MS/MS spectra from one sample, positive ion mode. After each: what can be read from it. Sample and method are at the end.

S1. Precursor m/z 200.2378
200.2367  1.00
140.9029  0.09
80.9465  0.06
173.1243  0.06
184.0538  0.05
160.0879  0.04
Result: The ion is C13H30N+. RT 8.1 min.

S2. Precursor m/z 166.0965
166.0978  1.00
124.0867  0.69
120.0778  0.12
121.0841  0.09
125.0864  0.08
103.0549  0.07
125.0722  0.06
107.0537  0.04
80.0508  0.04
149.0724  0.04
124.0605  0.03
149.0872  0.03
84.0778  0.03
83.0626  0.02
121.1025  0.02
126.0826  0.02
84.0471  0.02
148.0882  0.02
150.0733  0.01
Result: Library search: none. No confident formula. Neutral losses: C2H2O to 124.0867. RT 8.2 min.

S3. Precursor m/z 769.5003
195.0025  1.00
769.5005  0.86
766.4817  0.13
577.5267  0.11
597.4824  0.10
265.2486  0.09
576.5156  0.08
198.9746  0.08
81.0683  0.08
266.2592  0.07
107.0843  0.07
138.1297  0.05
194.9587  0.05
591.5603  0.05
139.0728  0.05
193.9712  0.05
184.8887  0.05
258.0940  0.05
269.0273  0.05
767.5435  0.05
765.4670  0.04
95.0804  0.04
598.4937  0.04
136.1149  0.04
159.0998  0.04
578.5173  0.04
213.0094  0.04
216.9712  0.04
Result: Ion formula probably C40H75NaO10P+. RT 8.2 min.
Peak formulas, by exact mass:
  769.5005: precursor
  265.2486: C16H34NaO+
  195.0025: C3H9NaO6P+
  139.0728: C6H12NaO2+

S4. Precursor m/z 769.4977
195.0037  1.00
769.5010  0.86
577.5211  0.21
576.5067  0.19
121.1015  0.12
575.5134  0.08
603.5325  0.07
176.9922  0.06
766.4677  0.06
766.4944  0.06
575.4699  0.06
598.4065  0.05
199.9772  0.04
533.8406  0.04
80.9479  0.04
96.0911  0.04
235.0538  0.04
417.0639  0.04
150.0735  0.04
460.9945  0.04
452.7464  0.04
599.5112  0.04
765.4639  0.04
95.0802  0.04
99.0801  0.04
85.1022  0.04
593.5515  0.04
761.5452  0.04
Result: Likely formula C40H75O10P ([M+Na]+, ion C40H75NaO10P+). Class: Glycerophospholipids. RT 8.3 min.
Peak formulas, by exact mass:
  769.5010: precursor
  577.5211: C37H69O4+
  195.0037: C3H9NaO6P+
  176.9922: C3H7NaO5P+
  121.1015: C9H13+

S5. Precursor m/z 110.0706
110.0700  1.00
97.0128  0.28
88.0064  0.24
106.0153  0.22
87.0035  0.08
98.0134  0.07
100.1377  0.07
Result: Likely formula C5H7N3 ([M+H]+, ion C5H8N3+). RT 8.3 min.

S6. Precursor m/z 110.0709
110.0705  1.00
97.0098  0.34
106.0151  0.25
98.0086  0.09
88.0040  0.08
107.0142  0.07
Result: Likely formula C5H7N3 ([M+H]+, ion C5H8N3+). RT 8.3 min.

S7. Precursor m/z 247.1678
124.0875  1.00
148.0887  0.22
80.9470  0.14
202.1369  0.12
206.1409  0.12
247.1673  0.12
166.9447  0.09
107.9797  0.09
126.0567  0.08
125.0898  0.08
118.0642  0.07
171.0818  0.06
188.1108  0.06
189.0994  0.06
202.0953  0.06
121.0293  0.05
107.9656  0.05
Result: Ion formula probably C12H19N6+. A better scan would help confirm this. RT 8.4 min.
Peak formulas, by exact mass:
  247.1673: precursor
  206.1409: C10H16N5+ (loss of C2H3N)
  124.0875: C6H10N3+
  118.0642: C8H8N+

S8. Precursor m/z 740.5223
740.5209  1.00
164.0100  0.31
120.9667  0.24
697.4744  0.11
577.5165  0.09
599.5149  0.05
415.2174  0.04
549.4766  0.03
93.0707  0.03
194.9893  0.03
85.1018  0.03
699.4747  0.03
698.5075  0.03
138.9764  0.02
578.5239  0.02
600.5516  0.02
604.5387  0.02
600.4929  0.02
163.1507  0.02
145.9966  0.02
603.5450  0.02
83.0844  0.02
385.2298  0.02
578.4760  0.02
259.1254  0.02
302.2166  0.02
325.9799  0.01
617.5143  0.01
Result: Likely formula C39H76NO8P ([M+Na]+, ion C39H76NNaO8P+). Class: Glycerophospholipids. RT 8.5 min.
Peak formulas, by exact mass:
  740.5209: precursor
  698.5075: C37H74NNaO7P+ (loss of C2H2O)
  697.4744: C37H71NaO8P+ (loss of C2H5N)
  603.5450: C36H76O4P+
  600.5516: C36H75NO3P+
  145.9966: C2H6NNaO3P+
  93.0707: C7H9+
  85.1018: C6H13+

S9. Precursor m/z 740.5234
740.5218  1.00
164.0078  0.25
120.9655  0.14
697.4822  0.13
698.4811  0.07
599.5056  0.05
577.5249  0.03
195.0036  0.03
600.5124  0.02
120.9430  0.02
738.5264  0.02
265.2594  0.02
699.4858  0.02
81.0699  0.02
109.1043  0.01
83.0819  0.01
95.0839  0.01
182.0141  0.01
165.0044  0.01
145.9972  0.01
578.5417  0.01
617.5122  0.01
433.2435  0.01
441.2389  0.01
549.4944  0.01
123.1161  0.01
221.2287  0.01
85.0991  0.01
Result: Likely formula C39H76NO8P ([M+Na]+, ion C39H76NNaO8P+). RT 8.5 min.
Peak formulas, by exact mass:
  740.5218: precursor
  697.4822: C37H71NaO8P+ (loss of C2H5N)
  617.5122: C37H70NaO5+
  441.2389: C21H39NaO6P+
  195.0036: C3H9NaO6P+
  164.0078: C2H8NNaO4P+
  145.9972: C2H6NNaO3P+
  123.1161: C9H15+
  81.0699: C6H9+

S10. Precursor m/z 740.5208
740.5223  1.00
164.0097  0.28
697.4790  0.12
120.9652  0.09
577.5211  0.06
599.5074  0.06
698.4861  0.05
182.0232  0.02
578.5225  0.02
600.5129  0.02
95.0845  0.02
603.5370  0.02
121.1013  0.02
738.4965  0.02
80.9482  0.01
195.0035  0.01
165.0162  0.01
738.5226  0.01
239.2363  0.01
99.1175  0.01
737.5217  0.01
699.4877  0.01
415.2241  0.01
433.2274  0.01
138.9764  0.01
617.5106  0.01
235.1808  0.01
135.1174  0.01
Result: Tentatively the lipid PE 34:1 (C39H76NO8P, [M+Na]+). A better scan would help confirm this. RT 8.5 min.
Peak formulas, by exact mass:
  740.5223: precursor
  697.4790: C37H71NaO8P+ (loss of C2H5N)
  577.5211: C37H69O4+
  239.2363: C16H31O+
  195.0035: C3H9NaO6P+
  165.0162: C6H6NaO4+
  121.1013: C9H13+
  95.0845: C7H11+

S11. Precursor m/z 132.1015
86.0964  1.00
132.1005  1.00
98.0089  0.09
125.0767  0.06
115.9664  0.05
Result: Likely formula C6H13NO2 ([M+H]+, ion C6H14NO2+). RT 8.5 min.
Peak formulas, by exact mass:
  132.1005: precursor
  86.0964: C5H12N+ (loss of CH2O2)
Chance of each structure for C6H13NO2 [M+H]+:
  Isoleucine, CCC(C)C(N)C(=O)O (0.14)
  other (0.86)

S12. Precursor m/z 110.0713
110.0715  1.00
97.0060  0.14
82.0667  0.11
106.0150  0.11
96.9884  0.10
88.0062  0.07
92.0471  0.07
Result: The ion is C5H8N3+. A better scan would help confirm this. RT 8.6 min.

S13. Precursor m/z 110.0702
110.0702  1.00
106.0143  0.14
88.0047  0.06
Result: Likely formula C5H7N3 ([M+H]+, ion C5H8N3+). RT 8.7 min.

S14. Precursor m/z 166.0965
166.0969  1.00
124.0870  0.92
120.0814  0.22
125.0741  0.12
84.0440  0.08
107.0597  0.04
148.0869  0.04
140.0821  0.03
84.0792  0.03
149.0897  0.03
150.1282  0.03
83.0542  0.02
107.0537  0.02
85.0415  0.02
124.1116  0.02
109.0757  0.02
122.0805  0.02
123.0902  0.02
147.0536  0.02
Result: Likely formula C8H11N3O ([M+H]+, ion C8H12N3O+). RT 8.8 min.
Peak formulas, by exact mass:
  166.0969: precursor
  124.0870: C6H10N3+ (loss of C2H2O)
  84.0440: C4H6NO+ (loss of C4H6N2)

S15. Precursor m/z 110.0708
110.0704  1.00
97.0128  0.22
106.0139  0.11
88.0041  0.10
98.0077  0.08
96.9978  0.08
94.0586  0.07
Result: Likely formula C5H7N3 ([M+H]+, ion C5H8N3+). RT 8.8 min.

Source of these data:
Acquired on: maXis 4G
Study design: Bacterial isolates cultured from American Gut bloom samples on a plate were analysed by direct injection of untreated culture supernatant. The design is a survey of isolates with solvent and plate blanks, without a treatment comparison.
Sample: method: direct injection, maXis 4G; run type: blank
Title: AMG Bloom Attack untreated supernatant
